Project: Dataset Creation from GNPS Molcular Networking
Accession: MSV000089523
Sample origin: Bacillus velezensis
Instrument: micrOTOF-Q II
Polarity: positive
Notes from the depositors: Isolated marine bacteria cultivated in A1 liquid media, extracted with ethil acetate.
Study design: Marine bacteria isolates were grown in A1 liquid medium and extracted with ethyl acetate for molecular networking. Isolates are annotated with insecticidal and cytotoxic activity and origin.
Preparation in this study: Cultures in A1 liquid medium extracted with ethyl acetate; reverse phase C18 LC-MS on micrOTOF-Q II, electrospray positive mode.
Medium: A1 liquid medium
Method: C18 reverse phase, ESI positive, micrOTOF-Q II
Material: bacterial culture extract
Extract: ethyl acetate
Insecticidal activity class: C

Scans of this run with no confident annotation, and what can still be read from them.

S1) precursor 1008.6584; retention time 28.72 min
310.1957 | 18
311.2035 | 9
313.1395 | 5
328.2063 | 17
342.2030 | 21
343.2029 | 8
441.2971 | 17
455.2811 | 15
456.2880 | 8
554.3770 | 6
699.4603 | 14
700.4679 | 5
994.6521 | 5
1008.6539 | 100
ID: Best ion formula, uncertain: C51H90N7O13+. A better scan would help confirm this.

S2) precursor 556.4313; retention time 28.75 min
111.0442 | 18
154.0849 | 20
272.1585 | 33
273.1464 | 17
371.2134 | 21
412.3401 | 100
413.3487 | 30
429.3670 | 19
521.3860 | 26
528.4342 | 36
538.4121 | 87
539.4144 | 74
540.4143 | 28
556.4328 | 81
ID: Precursor loses CO to 528.4342.

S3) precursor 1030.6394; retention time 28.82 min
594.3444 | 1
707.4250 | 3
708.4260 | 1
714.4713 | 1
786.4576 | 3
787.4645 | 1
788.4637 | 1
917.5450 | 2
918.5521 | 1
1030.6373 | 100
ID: [M+Na]+ of C51H89N7O13; a weak lead is CC(C)CCCCCCCCC1CC(=O)NC(CCC(=O)O)C(=O)NC(CC(C)C)C(=O)NC(CC(C)C)C(=O)NC(C(C)C)C(=O)NC(CC(=O)O)C(=O)NC(CC(C)C)C(=O)NC(C(C)C)C(=O)O1 or something close to it. Another ion of the same compound would help confirm this.

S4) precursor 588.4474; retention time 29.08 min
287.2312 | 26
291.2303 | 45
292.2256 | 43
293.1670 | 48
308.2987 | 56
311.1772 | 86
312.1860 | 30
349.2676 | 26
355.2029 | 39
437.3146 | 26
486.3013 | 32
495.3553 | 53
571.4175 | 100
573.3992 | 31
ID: Best ion formula, uncertain: C32H62NO8+. A better scan would help confirm this.

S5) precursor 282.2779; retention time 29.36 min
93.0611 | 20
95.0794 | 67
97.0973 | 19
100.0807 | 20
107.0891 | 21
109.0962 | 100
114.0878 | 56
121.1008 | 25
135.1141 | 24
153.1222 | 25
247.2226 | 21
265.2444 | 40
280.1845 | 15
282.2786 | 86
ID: Best ion formula, uncertain: C18H36NO+. A better scan would help confirm this. Some main peaks are unassigned, so the spectrum may be mixed.

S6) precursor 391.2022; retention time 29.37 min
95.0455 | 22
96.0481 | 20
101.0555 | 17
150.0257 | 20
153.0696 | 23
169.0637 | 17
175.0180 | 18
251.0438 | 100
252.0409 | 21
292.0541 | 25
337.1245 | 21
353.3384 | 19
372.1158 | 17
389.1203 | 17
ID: [M+H]+ of C22H31O4P; a weak lead is Isodecyl diphenyl phosphate, CC(C)CCCCCCCOP(=O)(Oc1ccccc1)Oc1ccccc1 or something close to it. Some main peaks are unassigned, so the spectrum may be mixed.

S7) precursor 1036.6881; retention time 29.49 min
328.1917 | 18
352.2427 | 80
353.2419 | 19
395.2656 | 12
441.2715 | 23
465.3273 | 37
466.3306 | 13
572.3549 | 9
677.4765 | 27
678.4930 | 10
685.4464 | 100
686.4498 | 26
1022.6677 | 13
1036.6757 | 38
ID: Likely Surfactin C, CC(C)CCCCCCCCCC1CC(O)=NC(CCC(=O)O)C(O)=NC(CC(C)C)C(O)=NC(CC(C)C)C(O)=NC(C(C)C)C(O)=NC(CC(=O)O)C(O)=NC(CC(C)C)C(O)=NC(CC(C)C)C(=O)O1 or a close isomer (C53H93N7O13, [M+H]+). Likely class: Peptidomimetics.
Annotated peaks: 1036.6757 C53H94N7O13+ (precursor); 1022.6677 C52H92N7O13+
Possible structures for C53H93N7O13 [M+H]+ (probability): Surfactin C, CC(C)CCCCCCCCCC1CC(O)=NC(CCC(=O)O)C(O)=NC(CC(C)C)C(O)=NC(CC(C)C)C(O)=NC(C(C)C)C(O)=NC(CC(=O)O)C(O)=NC(CC(C)C)C(O)=NC(CC(C)C)C(=O)O1 (0.44); CCC(C)CCCCCCCCC1CC(O)=NC(CCC(=O)O)C(O)=NC(CC(C)C)C(O)=NC(CC(C)C)C(O)=NC(C(C)C)C(O)=NC(CC(=O)O)C(O)=NC(CC(C)C)C(O)=NC(CC(C)C)C(=O)O1 (0.05); Anteiso-C15 Ile2,7 surfactin, CCC(C)CCCCCCCCC1CC(=O)NC(CCC(=O)O)C(=O)NC(C(C)CC)C(=O)NC(CC(C)C)C(=O)NC(C(C)C)C(=O)NC(CC(=O)O)C(=O)NC(CC(C)C)C(=O)NC(C(C)CC)C(=O)O1 (0.03); Esperin, CCCCCCCCCCCCC1CC(=O)NC(CCC(=O)O)C(=O)NC(CC(C)C)C(=O)NC(CC(C)C)C(=O)NC(C(C)C)C(=O)NC(C(=O)NC(CC(C)C)C(=O)NC(CC(C)C)C(=O)O)CC(=O)O1 (0.03); none of these (0.45)

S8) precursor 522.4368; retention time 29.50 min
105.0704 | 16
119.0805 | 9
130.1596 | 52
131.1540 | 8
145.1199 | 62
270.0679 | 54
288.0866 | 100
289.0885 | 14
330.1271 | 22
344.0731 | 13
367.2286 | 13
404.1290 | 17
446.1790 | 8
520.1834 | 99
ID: The ion is C28H60NO7+. A better scan would help confirm this. Some main peaks are unassigned, so the spectrum may be mixed.

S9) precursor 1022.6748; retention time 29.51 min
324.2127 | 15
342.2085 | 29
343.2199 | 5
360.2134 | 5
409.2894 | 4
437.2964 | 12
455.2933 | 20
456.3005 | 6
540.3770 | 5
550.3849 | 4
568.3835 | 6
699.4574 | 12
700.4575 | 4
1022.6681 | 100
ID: Likely formula C52H91N7O13 ([M+H]+, ion C52H92N7O13+). Likely class: Peptidomimetics.

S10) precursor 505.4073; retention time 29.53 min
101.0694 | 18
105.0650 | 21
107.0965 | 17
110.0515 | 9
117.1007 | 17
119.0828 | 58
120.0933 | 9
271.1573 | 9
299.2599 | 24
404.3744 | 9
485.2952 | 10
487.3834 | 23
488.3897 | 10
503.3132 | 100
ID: Fragments with one fitting formula: 117.1007 C5H13N2O+, 101.0694 C4H9N2O+.

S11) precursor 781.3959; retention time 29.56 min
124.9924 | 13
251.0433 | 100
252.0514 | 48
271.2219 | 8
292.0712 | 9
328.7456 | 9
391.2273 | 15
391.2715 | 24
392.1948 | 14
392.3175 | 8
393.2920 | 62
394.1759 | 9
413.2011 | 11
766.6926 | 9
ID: Best ion formula, uncertain: C44H63O8P2+. Another ion of the same compound would help confirm this.

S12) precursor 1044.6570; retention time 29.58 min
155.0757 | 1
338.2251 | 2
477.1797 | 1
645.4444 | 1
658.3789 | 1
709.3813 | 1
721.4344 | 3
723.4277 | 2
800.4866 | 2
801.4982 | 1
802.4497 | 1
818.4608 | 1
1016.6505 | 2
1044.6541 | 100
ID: Best ion formula, uncertain: C52H91N7NaO13+. Another ion of the same compound would help confirm this.

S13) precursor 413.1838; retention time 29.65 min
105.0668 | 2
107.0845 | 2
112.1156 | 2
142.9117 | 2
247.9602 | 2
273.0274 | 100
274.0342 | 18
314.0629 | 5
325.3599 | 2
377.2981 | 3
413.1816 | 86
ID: Tentatively Isodecyl diphenyl phosphate, CC(C)CCCCCCCOP(=O)(Oc1ccccc1)Oc1ccccc1 (C22H31O4P, [M+Na]+). Likely class: Organic phosphoric acids and derivatives.
Annotated peaks: 413.1816 C22H31NaO4P+ (precursor); 273.0274 C12H11NaO4P+
Possible structures for C22H31O4P [M+Na]+ (probability): Isodecyl diphenyl phosphate, CC(C)CCCCCCCOP(=O)(Oc1ccccc1)Oc1ccccc1 (0.54); decyl diphenyl phosphate, CCCCCCCCCCOP(=O)(Oc1ccccc1)Oc1ccccc1 (0.10); 3,7-dimethyloctyl diphenyl phosphate, CC(C)CCCC(C)CCOP(=O)(Oc1ccccc1)Oc1ccccc1 (0.03); none of these (0.33)

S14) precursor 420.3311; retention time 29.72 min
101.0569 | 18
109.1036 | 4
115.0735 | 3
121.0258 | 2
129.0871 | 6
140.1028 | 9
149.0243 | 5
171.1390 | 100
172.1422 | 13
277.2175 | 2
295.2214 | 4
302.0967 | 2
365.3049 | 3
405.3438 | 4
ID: Best ion formula, uncertain: C22H46NO6+.
Annotated peaks: 171.1390 C10H19O2+
Possible structures for C22H42O6 [M+NH4]+ (probability): Triethylene glycol bis(2-ethylhexanoate), CCCCC(CC)C(=O)OCCOCCOCCOC(=O)C(CC)CCCC (0.30); none of these (0.70)

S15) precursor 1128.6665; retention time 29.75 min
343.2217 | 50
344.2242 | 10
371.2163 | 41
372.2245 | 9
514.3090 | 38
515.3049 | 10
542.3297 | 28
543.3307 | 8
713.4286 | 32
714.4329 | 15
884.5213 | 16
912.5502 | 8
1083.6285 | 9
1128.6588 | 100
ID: Likely formula C54H90N6O18 ([M+NH4]+, ion C54H94N7O18+).
Possible structures for C54H90N6O18 [M+NH4]+ (probability): valinomycin, CC1OC(=O)C(C(C)C)N=C(O)C(C(C)C)OC(=O)C(C(C)C)N=C(O)C(C)OC(=O)C(C(C)C)N=C(O)C(C(C)C)OC(=O)C(C(C)C)N=C(O)C(C)OC(=O)C(C(C)C)N=C(O)C(C(C)C)OC(=O)C(C(C)C)N=C1O (0.25); CC1OC(=O)C(C(C)C)NC(=O)C(C(C)C)NC(=O)C(C(C)C)OC(=O)C(C)OC(=O)C(C(C)C)NC(=O)C(C(C)C)OC(=O)C(C(C)C)NC(=O)C(C)OC(=O)C(C(C)C)NC(=O)C(C(C)C)OC(=O)C(C(C)C)NC1=O (0.10); none of these (0.65)
